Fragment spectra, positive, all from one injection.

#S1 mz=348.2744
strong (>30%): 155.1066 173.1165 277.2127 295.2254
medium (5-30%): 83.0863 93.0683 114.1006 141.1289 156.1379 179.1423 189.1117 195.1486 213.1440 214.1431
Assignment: Best ion formula, uncertain: C18H38NO5+. RT 4.3 min.
Peak assignments: 295.2254 C18H31O3+ (2 H2O + NH3 lost); 189.1117 C9H17O4+ (C9H21NO lost); 179.1423 C12H19O+ (C6H19NO4 lost); 173.1165 C9H17O3+ (C9H21NO2 lost); 156.1379 C9H18NO+ (C9H20O4 lost); 155.1066 C9H15O2+ (C9H23NO3 lost)

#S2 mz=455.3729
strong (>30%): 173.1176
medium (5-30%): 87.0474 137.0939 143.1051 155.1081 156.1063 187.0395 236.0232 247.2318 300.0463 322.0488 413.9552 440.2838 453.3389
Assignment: Best ion formula, uncertain: C27H51O5+. RT 9.2 min.
Peak assignments: 173.1176 C9H17O3+

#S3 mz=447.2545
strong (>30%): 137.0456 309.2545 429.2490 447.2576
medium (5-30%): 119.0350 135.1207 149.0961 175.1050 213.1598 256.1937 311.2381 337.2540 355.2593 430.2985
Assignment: Fragments with one fitting formula: 149.0961 C10H13O+, 119.0350 C5H3N4+. No confident formula. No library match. RT 4.6 min.

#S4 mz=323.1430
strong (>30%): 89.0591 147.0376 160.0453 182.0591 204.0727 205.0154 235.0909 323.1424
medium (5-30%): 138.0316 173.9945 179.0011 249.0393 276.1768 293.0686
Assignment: Fragments with one fitting formula: 89.0591 C4H9O2+. Commonly read as 89.0591 (polyethylene glycol unit), though other structures fit. No confident formula. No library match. RT 3.1 min.

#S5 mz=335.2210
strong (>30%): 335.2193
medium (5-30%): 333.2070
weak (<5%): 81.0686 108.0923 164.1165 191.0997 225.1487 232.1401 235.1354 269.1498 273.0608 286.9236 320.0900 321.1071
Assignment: Best ion formula, uncertain: C20H31O4+. RT 5.4 min.

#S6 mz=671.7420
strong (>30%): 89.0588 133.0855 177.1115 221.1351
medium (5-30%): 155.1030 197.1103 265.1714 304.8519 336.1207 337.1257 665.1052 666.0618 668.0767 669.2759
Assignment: Fragments with one fitting formula: 133.0855 C6H13O3+, 89.0588 C4H9O2+. Commonly read as 133.0855 (polyethylene glycol unit), 89.0588 (polyethylene glycol unit), though other structures fit. No confident formula. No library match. RT 4.1 min.

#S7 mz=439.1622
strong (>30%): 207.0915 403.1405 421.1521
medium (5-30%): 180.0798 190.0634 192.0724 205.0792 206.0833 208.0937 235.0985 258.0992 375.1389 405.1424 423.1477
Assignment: Ion C22H24ClN6O2+, likely [M+H]+ of C22H23ClN6O2; structure open. RT 4.0 min.
Possible structures for C22H23ClN6O2 [M+H]+ (probability): CC(O)CCc1nc(Cl)c(CO)n1Cc1ccc(-c2ccccc2-c2nn[nH]n2)cc1: 0.19; CCCC(O)c1nc(Cl)c(CO)n1Cc1ccc(-c2ccccc2-c2nn[nH]n2)cc1: 0.15; none of these: 0.66
Peak assignments: 421.1521 C22H22ClN6O+ (H2O lost); 403.1405 C22H20ClN6+ (2 H2O lost); 258.0992 C11H17ClN3O2+ (C11H7N3 lost); 235.0985 C13H16ClN2+; 207.0915 C14H11N2+; 206.0833 C14H10N2+•; 190.0634 C8H13ClNO2+; 180.0798 C13H10N+

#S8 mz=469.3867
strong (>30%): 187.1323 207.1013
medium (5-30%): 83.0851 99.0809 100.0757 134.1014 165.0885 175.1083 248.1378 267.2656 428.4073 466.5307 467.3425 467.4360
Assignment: Fragments with one fitting formula: 100.0757 C5H10NO+, 99.0809 C6H11O+, 83.0851 C6H11+. No confident formula. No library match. RT 9.2 min.

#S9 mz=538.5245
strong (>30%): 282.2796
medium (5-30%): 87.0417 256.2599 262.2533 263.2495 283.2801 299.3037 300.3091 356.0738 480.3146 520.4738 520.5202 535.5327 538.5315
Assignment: No confident formula. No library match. RT 9.7 min.

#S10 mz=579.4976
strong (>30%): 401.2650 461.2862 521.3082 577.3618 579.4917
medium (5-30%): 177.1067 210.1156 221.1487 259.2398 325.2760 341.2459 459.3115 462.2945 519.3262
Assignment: No confident formula. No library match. RT 6.8 min.

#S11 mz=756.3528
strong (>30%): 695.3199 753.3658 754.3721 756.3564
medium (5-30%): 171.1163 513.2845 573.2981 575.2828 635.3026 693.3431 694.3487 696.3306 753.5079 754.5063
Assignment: Neutral losses: C2H4O2 to 696.3306. Fragments with one fitting formula: 171.1163 C13H15+. No confident formula. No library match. RT 5.9 min.

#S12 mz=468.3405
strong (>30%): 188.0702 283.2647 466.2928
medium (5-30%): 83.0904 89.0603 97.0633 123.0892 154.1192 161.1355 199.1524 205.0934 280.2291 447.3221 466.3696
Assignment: No confident formula. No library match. RT 7.5 min.

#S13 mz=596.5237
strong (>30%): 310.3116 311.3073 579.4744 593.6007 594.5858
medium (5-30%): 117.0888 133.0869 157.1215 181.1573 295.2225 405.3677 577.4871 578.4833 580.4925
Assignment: Best ion formula, uncertain: C36H70NO5+. Some main peaks are unassigned, so the spectrum may be mixed. RT 8.5 min.

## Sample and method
Organism or sample type: Homo sapiens
MS platform: maXis
Preparation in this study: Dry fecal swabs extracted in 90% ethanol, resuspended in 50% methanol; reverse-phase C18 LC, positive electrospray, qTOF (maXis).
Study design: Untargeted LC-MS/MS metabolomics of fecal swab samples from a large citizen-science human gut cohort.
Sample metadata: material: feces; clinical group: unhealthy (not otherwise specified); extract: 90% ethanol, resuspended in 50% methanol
Study: AmericanGut3K dataset
